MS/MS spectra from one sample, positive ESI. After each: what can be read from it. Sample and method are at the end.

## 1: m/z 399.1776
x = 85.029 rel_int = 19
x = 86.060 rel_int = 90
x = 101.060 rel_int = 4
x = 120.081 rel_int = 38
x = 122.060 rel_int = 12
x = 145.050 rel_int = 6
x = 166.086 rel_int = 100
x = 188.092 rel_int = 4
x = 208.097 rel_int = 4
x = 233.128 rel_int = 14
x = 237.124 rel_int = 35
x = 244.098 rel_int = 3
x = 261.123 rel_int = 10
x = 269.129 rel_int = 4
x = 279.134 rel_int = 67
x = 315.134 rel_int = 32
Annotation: Mass differences fit C6H10O5 to 237.124. Fragments with one fitting formula: 122.060 C7H8NO+, 120.081 C8H10N+, 86.060 C4H8NO+, 85.029 C4H5O2+. Possible markers: 120.081 (phenylalanine immonium). Ranked ion formulas (unconfirmed): C18H27N2O8+ 0.11. RT = 300 s

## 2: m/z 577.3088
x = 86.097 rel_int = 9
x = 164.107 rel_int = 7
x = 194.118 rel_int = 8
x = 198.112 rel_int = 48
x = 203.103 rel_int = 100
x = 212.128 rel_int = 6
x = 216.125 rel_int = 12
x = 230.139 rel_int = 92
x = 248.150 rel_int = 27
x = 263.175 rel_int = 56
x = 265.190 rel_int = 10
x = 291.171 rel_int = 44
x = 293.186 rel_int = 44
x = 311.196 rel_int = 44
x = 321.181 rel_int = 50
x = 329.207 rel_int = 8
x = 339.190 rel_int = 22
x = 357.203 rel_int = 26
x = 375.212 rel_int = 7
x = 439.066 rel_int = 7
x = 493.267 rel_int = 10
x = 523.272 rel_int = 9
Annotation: Fragments with one fitting formula: 164.107 C10H14NO+, 86.097 C5H12N+. Ranked ion formulas (unconfirmed): C25H45N4O11+ 0.13. RT = 277 s

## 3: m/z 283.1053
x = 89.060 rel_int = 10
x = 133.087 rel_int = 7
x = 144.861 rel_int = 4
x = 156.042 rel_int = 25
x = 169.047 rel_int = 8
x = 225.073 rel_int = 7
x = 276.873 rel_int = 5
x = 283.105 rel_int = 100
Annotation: C14H16N2NaO3+; most likely C14H16N2O3 as [M+Na]+. No structure assigned. RT = 307 s.
Peak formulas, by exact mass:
  156.042 C8H7NNaO+
  283.105 C14H16N2NaO3+ precursor
Structure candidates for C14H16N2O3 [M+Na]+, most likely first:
  cyclo(tyrosyl-prolyl), O=C1NC(Cc2ccc(O)cc2)C(=O)N2CCCC12 0.17
  something else 0.83

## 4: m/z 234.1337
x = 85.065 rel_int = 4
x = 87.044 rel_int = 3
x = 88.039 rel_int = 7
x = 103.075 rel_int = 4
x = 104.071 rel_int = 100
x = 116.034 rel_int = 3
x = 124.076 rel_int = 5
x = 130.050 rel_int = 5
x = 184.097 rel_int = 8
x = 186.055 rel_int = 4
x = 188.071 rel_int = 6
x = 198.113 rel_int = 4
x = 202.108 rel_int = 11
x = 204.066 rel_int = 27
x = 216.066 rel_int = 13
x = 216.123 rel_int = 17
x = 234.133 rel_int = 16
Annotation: [M+H]+ of C10H19NO5; best candidate, uncertain: Methyl pantothenate, COC(=O)CCNC(=O)C(O)C(C)(C)CO. Likely class: Carboxylic acids and derivatives. RT = 302 s.
Peak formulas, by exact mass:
  88.039 C3H6NO2+
  104.071 C4H10NO2+
  124.076 C7H10NO+
  130.050 C5H8NO3+
  184.097 C9H14NO3+ (loss of CH6O2)
  202.108 C9H16NO4+ (loss of CH4O)
  216.123 C10H18NO4+ (loss of H2O)
  234.133 C10H20NO5+ precursor
Structure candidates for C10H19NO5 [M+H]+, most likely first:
  Methyl pantothenate, COC(=O)CCNC(=O)C(O)C(C)(C)CO 0.61
  something else 0.39

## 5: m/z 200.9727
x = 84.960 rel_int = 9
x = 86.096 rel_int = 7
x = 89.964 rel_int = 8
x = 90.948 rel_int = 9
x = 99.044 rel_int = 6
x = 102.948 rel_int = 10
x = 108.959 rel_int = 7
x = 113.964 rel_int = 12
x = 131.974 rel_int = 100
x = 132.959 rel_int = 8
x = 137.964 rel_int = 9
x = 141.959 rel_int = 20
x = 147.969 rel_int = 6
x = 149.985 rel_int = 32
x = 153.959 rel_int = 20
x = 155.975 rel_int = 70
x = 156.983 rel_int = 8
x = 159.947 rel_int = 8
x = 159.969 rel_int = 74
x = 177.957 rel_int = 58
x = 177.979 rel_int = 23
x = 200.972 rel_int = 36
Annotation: Reads as inorganic or metal-containing ion. RT = 296 s

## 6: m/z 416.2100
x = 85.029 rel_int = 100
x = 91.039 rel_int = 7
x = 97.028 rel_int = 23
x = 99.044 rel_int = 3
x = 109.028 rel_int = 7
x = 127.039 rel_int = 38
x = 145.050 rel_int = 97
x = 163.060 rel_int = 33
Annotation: Fragments with one fitting formula: 127.039 C6H7O3+, 109.028 C6H5O2+, 97.028 C5H5O2+, 91.039 C3H7O3+, 85.029 C4H5O2+. Ranked ion formulas (unconfirmed): C20H34NO6S+ 0.41. RT = 299 s

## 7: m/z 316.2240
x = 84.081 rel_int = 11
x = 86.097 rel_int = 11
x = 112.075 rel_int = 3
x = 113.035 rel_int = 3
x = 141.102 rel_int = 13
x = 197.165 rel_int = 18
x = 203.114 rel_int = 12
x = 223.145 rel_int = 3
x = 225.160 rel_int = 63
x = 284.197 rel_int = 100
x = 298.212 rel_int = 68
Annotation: Tentative composition C15H30N3O4+. RT = 277 s.
Peak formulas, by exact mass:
  84.081 C5H10N+
  86.097 C5H12N+
  141.102 C7H13N2O+
  197.165 C11H21N2O+
  225.160 C12H21N2O2+ (loss of C3H9NO2)
  284.197 C14H26N3O3+ (loss of CH4O)
  298.212 C15H28N3O3+ (loss of H2O)

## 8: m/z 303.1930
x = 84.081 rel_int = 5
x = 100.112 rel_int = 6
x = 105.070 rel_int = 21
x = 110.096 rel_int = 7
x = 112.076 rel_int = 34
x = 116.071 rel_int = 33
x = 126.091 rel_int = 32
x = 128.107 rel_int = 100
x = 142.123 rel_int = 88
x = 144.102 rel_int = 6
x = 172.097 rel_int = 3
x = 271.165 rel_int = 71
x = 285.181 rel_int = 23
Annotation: C14H27N2O5+; most likely C14H26N2O5 as [M+H]+. No structure assigned. RT = 297 s.
Peak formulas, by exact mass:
  84.081 C5H10N+
  100.112 C6H14N+
  105.070 C8H9+
  110.096 C7H12N+
  112.076 C6H10NO+
  116.071 C5H10NO2+
  126.091 C7H12NO+
  128.107 C7H14NO+
  142.123 C8H16NO+
  144.102 C7H14NO2+
  271.165 C13H23N2O4+ (loss of CH4O)
  285.181 C14H25N2O4+ (loss of H2O)

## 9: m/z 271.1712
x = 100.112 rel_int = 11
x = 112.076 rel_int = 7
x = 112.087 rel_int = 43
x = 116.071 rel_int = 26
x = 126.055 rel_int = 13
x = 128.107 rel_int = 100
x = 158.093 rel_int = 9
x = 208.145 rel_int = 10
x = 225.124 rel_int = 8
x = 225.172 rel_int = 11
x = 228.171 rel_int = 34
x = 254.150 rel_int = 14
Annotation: Fragments with one fitting formula: 112.087 C5H10N3+. RT = 300 s

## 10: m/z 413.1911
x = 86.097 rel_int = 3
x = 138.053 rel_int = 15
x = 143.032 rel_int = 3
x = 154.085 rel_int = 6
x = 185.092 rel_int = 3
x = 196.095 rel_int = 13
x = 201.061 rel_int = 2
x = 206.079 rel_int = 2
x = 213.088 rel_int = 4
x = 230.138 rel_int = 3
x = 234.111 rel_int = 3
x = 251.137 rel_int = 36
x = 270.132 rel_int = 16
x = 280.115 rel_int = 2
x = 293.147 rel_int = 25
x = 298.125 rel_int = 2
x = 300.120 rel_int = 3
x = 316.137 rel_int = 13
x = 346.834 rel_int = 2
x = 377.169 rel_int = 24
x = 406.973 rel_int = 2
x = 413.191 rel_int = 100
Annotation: Tentative composition C17H30N2NaO8+. RT = 272 s.
Peak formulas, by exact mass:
  86.097 C5H12N+
  138.053 C5H9NNaO2+
  143.032 C4H8NaO4+
  154.085 C6H13NNaO2+
  185.092 C8H13N2O3+
  196.095 C8H15NNaO3+
  201.061 C5H13O8+
  206.079 C9H13NNaO3+
  213.088 C9H13N2O4+
  230.138 C11H20NO4+
  234.111 C11H17NNaO3+
  251.137 C11H20N2NaO3+
  270.132 C11H21NNaO5+
  280.115 C12H19NNaO5+
  293.147 C13H22N2NaO4+
  298.125 C12H21NNaO6+
  316.137 C12H23NNaO7+ (loss of C5H7NO)
  413.191 C17H30N2NaO8+ precursor

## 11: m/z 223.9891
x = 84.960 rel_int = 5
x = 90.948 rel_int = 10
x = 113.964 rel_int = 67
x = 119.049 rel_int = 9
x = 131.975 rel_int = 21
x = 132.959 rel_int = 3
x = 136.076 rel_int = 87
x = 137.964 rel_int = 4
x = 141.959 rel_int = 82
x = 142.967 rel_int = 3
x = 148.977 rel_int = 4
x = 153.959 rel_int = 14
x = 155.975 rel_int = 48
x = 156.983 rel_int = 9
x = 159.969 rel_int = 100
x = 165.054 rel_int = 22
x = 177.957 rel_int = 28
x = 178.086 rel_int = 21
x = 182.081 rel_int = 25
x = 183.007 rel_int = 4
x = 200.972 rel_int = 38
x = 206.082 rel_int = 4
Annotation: Reads as inorganic or metal-containing ion. RT = 279 s

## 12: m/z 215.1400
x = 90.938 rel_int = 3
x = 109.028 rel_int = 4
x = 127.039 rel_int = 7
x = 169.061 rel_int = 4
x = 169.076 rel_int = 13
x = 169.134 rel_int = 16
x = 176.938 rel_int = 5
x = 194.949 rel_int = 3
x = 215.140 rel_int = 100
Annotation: Mass differences fit CH2O2 to 169.134. Fragments with one fitting formula: 169.134 C9H17N2O+. RT = 303 s

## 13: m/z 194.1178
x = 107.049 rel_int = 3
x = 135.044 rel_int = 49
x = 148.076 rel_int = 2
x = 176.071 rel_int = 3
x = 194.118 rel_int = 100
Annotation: [M]+ of C11H16NO2; a weak lead is (4-carboxyphenyl)methyl-trimethylazanium, C[N+](C)(C)Cc1ccc(C(=O)O)cc1 or something close to it. RT = 268 s.
Peak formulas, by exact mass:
  107.049 C7H7O+ (loss of C4H9NO)
  135.044 C8H7O2+ (loss of C3H9N)
  148.076 C9H10NO+ (loss of C2H6O)
  194.118 C11H16NO2+ precursor
Structure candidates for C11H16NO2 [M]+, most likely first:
  (4-carboxyphenyl)methyl-trimethylazanium, C[N+](C)(C)Cc1ccc(C(=O)O)cc1 0.34
  (3-carboxyphenyl)methyl-trimethylazanium, C[N+](C)(C)Cc1cccc(C(=O)O)c1 0.06
  something else 0.60

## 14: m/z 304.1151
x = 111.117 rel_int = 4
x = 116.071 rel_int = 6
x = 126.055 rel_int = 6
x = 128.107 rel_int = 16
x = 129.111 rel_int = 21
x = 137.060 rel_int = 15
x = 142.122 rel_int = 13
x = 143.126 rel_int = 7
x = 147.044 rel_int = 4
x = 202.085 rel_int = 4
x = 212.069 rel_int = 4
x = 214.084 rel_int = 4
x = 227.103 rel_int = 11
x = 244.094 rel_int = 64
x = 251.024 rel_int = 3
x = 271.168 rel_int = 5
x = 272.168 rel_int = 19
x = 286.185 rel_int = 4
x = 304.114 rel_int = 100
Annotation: Tentative composition C14H19NNaO5+. Another ion of the same compound would help confirm this. RT = 303 s.
Peak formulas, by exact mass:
  111.117 C8H15+
  116.071 C5H10NO2+
  126.055 C6H8NO2+
  128.107 C7H14NO+
  137.060 C8H9O2+
  142.122 C8H16NO+
  147.044 C9H7O2+
  202.085 C10H13NNaO2+
  212.069 C11H11NNaO2+ (loss of C3H8O3)
  214.084 C11H13NNaO2+ (loss of C3H6O3)
  244.094 C12H15NNaO3+ (loss of C2H4O2)
  304.114 C14H19NNaO5+ precursor

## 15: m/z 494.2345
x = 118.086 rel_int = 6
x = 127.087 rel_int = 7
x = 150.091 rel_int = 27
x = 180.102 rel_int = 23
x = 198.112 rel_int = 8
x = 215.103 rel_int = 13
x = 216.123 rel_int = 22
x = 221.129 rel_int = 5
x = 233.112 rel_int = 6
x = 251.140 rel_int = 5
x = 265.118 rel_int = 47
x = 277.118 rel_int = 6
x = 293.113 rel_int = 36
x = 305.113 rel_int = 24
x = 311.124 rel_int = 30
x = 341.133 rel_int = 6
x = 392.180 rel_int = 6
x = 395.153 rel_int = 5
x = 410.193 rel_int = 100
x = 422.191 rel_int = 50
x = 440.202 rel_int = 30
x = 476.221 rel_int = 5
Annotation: Tentative composition C20H36N3O11+. A better scan would help confirm this. RT = 287 s.
Peak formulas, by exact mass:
  118.086 C5H12NO2+
  127.087 C6H11N2O+
  150.091 C9H12NO+
  180.102 C10H14NO2+
  198.112 C10H16NO3+
  215.103 C9H15N2O4+
  216.123 C10H18NO4+
  221.129 C12H17N2O2+
  233.112 C9H17N2O5+
  251.140 C13H19N2O3+
  265.118 C13H17N2O4+
  392.180 C19H26N3O6+
  410.193 C19H28N3O7+ (loss of CH8O4)
  422.191 C20H28N3O7+ (loss of H8O4)
  440.202 C20H30N3O8+ (loss of 3 H2O)

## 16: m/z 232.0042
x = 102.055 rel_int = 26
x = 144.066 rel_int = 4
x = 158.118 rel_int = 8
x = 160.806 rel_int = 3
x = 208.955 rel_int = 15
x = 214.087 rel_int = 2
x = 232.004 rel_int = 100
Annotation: Unassigned. RT = 297 s

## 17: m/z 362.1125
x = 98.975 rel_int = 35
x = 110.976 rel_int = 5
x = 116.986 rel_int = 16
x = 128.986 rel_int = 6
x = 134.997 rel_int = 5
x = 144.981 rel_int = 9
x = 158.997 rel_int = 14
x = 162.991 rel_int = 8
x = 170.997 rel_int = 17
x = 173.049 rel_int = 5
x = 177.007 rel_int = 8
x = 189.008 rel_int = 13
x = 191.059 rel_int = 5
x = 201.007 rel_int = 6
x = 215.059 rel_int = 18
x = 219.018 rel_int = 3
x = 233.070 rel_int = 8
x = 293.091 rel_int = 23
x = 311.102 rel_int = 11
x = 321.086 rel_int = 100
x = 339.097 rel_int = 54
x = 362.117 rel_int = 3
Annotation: Reads as metal adduct ion. RT = 302 s

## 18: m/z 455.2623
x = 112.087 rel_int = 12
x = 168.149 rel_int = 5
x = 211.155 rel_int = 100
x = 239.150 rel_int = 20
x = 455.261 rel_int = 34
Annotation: Fragments with one fitting formula: 112.087 C5H10N3+. Ranked ion formulas (unconfirmed): C20H35N6O6+ 0.19. RT = 308 s

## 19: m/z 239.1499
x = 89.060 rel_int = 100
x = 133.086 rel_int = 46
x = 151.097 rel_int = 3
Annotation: Likely pentaethylene glycol, OCCOCCOCCOCCOCCO (C10H22O6, [M+H]+). RT = 275 s.
Peak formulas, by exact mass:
  89.060 C4H9O2+ (*CCOCCO)
  133.086 C6H13O3+ (*CCOCCOCCO)
Structure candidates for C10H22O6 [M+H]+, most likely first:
  pentaethylene glycol, OCCOCCOCCOCCOCCO 0.90
  something else 0.10

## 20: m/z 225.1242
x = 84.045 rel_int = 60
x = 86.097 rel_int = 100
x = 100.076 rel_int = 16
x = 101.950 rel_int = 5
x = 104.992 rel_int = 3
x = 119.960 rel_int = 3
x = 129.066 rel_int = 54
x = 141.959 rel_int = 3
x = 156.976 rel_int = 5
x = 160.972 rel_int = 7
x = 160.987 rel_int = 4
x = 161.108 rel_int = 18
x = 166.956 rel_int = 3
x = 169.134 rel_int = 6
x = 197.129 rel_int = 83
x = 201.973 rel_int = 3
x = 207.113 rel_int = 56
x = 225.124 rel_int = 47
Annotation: Tentative composition C11H17N2O3+. RT = 265 s.
Peak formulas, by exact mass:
  84.045 C4H6NO+
  86.097 C5H12N+
  100.076 C5H10NO+
  129.066 C5H9N2O2+ (loss of C6H8O)
  161.108 C10H13N2+ (loss of CH2O2 + H2O)
  169.134 C9H17N2O+ (loss of C2O2)
  197.129 C10H17N2O2+ (loss of CO)
  207.113 C11H15N2O2+ (loss of H2O)
  225.124 C11H17N2O3+ precursor

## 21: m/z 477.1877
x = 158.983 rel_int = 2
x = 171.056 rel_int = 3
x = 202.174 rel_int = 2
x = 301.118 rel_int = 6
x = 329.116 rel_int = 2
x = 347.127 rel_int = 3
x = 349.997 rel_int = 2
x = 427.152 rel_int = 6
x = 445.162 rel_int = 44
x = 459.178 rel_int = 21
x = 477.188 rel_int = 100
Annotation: Mass differences fit H2O to 459.178, CH4O to 445.162. Ranked ion formulas (unconfirmed): C23H29N2O9+ 0.87. If right, neutral C23H28N2O9, [M+H]+. Under C23H29N2O9+: fragment formulas: 459.178 C23H27N2O8+, 445.162 C22H25N2O8+, 427.152 C22H23N2O7+, 347.127 C22H19O4+, 329.116 C22H17O3+, 301.118 C16H17N2O4+, 171.056 C10H7N2O+. RT = 299 s

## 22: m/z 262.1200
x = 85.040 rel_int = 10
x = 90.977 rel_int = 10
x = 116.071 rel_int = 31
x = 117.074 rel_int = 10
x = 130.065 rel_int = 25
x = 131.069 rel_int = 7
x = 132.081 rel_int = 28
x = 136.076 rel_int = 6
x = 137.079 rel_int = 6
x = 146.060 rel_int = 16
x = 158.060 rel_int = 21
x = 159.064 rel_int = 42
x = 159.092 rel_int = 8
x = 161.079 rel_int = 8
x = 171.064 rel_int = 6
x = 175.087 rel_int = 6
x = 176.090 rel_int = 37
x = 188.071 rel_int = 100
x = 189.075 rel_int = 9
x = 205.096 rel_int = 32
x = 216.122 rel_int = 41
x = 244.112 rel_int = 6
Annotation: Fragments with one fitting formula: 159.092 C10H11N2+, 136.076 C8H10NO+, 132.081 C9H10N+, 130.065 C9H8N+, 116.071 C5H10NO2+, 85.040 C3H5N2O+. Possible markers: 130.065 (indole methylene). RT = 301 s

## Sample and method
Acquired on: Q-Exactive
Preparation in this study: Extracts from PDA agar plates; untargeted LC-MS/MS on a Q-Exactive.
Medium: PDA agar
Run type: medium control
Title: Fusarium - Serratia Interaction
Keywords: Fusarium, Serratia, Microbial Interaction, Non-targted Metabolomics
